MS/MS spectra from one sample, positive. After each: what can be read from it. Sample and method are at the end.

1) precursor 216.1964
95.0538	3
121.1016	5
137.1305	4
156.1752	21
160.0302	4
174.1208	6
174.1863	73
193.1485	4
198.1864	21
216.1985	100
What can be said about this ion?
Losses from the precursor: H2O to 198.1864, C2H2O to 174.1863, C2H4O2 to 156.1752. Tentative formulas, best first: C12H26NO2+ (score 0.89, explains 60%). The first would be C12H25NO2 as [M+H]+. Assuming C12H26NO2+: main product ions: 198.1864 C12H24NO+, 174.1863 C10H24NO+, 156.1752 C10H22N+, 121.1016 C9H13+. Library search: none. RT 3.2 min.

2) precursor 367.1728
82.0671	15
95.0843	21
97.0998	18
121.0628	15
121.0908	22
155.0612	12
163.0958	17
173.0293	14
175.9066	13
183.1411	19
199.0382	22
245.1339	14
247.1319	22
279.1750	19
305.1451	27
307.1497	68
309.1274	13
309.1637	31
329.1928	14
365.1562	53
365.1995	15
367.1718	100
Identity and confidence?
The ion is C17H28NaO7+. A better scan would help confirm this. RT 3.0 min.

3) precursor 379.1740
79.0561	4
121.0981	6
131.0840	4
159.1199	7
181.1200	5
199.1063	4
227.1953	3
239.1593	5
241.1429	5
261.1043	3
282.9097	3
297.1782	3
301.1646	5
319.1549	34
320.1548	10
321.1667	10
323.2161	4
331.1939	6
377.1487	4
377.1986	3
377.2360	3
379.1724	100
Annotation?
Likely formula C18H28O7 ([M+Na]+, ion C18H28NaO7+). A better scan would help confirm this. RT 3.0 min.
Peaks:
  m/z 379.1724 precursor
  m/z 321.1667 C16H26NaO5+
  m/z 319.1549 C18H23O5+
  m/z 181.1200 C9H18NaO2+

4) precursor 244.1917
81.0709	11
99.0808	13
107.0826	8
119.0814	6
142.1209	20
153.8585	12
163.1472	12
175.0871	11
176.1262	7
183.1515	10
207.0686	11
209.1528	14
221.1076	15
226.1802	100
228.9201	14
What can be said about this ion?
Likely formula C13H25NO3 ([M+H]+, ion C13H26NO3+). RT 3.0 min.
Peaks:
  m/z 226.1802 C13H24NO2+
  m/z 209.1528 C13H21O2+
  m/z 99.0808 C6H11O+
  m/z 81.0709 C6H9+

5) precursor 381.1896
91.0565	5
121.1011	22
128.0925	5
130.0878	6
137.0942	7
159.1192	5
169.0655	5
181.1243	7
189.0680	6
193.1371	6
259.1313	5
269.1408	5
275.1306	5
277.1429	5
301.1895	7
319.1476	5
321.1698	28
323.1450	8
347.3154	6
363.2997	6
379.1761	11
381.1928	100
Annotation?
Losses from the precursor: C2H4O2 to 321.1698. Small ions: 121.1011 C9H13+. No formula scored well. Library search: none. RT 3.1 min.

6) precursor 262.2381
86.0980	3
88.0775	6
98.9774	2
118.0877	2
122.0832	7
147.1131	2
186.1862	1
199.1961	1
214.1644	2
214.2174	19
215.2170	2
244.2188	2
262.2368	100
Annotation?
Ion formula probably C14H32NO3+. A better scan would help confirm this. RT 3.2 min.

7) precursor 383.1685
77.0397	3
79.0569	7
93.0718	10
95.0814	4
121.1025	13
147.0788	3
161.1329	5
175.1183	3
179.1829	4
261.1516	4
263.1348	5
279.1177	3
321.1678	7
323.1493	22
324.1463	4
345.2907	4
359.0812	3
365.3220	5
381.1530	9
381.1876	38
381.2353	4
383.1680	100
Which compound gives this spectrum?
The ion is C17H28NaO8+. A better scan would help confirm this. RT 3.0 min.

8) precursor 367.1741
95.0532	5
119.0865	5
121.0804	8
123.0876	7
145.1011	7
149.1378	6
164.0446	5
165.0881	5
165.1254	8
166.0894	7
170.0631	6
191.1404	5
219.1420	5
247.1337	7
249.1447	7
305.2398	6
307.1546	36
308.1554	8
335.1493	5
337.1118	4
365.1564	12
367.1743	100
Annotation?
Ion formula probably C17H28NaO7+. A better scan would help confirm this. RT 3.0 min.
Peaks:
  m/z 367.1743 precursor
  m/z 335.1493 C16H24NaO6+
  m/z 307.1546 C17H23O5+
  m/z 247.1337 C15H19O3+
  m/z 191.1404 C11H20NaO+
  m/z 165.1254 C9H18NaO+
  m/z 165.0881 C8H14NaO2+
  m/z 145.1011 C11H13+
  m/z 119.0865 C9H11+

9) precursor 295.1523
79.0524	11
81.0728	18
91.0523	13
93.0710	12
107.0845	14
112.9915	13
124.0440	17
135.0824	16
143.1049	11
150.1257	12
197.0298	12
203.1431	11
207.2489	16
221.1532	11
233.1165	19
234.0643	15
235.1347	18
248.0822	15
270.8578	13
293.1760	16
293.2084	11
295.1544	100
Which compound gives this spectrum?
Ion formula probably C14H24NaO5+. A better scan would help confirm this. RT 3.0 min.

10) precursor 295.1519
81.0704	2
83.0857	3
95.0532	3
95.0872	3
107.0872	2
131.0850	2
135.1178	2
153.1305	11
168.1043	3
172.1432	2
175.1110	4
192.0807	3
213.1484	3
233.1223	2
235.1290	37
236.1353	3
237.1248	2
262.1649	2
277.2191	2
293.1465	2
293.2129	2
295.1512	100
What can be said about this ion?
Ion formula probably C14H24NaO5+. A better scan would help confirm this. RT 2.9 min.

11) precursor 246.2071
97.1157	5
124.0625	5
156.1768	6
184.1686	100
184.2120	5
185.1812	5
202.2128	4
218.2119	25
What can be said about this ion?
Ion formula probably C13H28NO3+. A better scan would help confirm this. RT 3.1 min.

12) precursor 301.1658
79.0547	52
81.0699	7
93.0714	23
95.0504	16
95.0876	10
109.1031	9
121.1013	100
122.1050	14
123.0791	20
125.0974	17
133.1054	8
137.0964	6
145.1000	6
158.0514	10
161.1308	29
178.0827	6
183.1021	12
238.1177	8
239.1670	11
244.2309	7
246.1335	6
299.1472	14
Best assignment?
The ion is C15H25O6+. A better scan would help confirm this. RT 3.1 min.
Peaks:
  m/z 183.1021 C10H15O3+
  m/z 137.0964 C9H13O+
  m/z 125.0974 C8H13O+
  m/z 121.1013 C9H13+
  m/z 95.0504 C6H7O+
  m/z 81.0699 C6H9+
  m/z 79.0547 C6H7+

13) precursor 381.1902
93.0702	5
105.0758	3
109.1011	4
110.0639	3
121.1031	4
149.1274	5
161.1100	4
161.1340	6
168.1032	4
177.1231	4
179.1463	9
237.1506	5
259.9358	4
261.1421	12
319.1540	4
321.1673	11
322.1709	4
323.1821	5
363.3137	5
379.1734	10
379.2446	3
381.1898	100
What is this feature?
The ion is C18H30NaO7+. A better scan would help confirm this. RT 3.1 min.

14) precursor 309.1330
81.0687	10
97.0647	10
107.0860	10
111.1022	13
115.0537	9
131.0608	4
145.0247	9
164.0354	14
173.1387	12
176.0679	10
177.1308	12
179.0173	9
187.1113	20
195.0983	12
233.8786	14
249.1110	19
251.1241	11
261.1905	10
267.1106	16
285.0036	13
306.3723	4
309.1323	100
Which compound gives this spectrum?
Ion formula probably C14H22NaO6+. A better scan would help confirm this. RT 3.1 min.

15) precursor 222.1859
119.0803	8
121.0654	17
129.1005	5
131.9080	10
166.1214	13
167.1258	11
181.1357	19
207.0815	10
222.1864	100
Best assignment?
Ion formula probably C14H24NO+. RT 2.9 min.

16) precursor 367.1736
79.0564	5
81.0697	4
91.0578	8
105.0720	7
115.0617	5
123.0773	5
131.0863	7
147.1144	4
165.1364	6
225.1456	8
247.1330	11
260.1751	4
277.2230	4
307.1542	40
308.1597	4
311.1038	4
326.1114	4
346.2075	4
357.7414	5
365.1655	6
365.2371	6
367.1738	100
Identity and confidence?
Ion formula probably C17H28NaO7+. A better scan would help confirm this. RT 2.9 min.
Peaks:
  m/z 367.1738 precursor
  m/z 247.1330 C15H19O3+
  m/z 225.1456 C11H22NaO3+
  m/z 131.0863 C10H11+
  m/z 123.0773 C6H12NaO+
  m/z 81.0697 C6H9+

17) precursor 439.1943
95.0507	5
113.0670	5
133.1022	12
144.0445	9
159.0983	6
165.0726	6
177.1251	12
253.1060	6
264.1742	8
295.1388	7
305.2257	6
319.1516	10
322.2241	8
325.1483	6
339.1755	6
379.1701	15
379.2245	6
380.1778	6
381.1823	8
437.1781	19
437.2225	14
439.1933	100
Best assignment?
The ion is C20H32NaO9+. A better scan would help confirm this. RT 3.0 min.

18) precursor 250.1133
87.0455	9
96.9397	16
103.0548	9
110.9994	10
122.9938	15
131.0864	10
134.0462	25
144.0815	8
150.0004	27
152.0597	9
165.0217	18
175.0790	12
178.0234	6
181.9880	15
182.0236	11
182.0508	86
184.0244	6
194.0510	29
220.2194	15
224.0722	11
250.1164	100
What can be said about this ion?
Losses from the precursor: C4H8 to 194.0510, C5H8 to 182.0508. Small ions: 131.0864 C10H11+. No formula scored well. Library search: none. RT 3.0 min.

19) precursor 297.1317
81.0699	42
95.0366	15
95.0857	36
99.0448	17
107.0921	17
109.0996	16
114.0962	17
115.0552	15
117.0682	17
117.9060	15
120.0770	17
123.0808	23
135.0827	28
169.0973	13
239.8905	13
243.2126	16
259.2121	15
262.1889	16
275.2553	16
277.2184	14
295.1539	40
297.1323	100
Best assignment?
Losses from the precursor: C6H12O6 to 117.0682. Small ions: 115.0552 C9H7+, 99.0448 C5H7O2+, 95.0857 C7H11+, 81.0699 C6H9+. No formula scored well. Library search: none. RT 3.0 min.

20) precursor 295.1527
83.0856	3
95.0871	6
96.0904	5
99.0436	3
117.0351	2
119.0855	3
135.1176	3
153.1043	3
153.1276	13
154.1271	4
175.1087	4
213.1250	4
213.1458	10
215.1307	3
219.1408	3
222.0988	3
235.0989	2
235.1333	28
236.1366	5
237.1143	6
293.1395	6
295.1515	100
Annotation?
Ion formula probably C14H24NaO5+. A better scan would help confirm this. RT 2.9 min.
Peaks:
  m/z 295.1515 precursor
  m/z 235.1333 C14H19O3+
  m/z 213.1458 C10H22NaO3+
  m/z 175.1087 C10H16NaO+
  m/z 153.1276 C10H17O+
  m/z 135.1176 C10H15+
  m/z 119.0855 C9H11+
  m/z 99.0436 C5H7O2+
  m/z 83.0856 C6H11+

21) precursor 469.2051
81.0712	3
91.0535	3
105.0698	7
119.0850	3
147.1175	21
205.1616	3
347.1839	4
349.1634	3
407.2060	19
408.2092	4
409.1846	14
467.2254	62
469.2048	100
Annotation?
Ion formula probably C21H34NaO10+. Another ion of the same compound would help confirm this. RT 3.2 min.

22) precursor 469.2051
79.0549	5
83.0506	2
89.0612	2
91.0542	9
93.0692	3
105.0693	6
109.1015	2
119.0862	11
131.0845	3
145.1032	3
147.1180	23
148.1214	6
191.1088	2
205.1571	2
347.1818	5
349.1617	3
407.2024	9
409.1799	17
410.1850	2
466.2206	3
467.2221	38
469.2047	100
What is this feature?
Ion formula probably C21H34NaO10+. Another ion of the same compound would help confirm this. RT 3.2 min.
Peaks:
  m/z 469.2047 precursor
  m/z 407.2024 C20H32NaO7+
  m/z 349.1617 C17H26NaO6+
  m/z 347.1818 C18H28NaO5+
  m/z 205.1571 C12H22NaO+
  m/z 147.1180 C11H15+
  m/z 119.0862 C9H11+
  m/z 109.1015 C8H13+
  m/z 105.0693 C8H9+
  m/z 93.0692 C7H9+
  m/z 91.0542 C7H7+
  m/z 79.0549 C6H7+

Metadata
Source: Homo sapiens
Mass spectrometer: maXis
Preparation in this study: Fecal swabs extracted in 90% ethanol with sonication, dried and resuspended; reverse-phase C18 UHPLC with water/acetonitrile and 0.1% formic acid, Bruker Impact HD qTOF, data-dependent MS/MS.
Extract: 90% ethanol
Material: feces (swab extract)
Data set: AMG 500 09202016
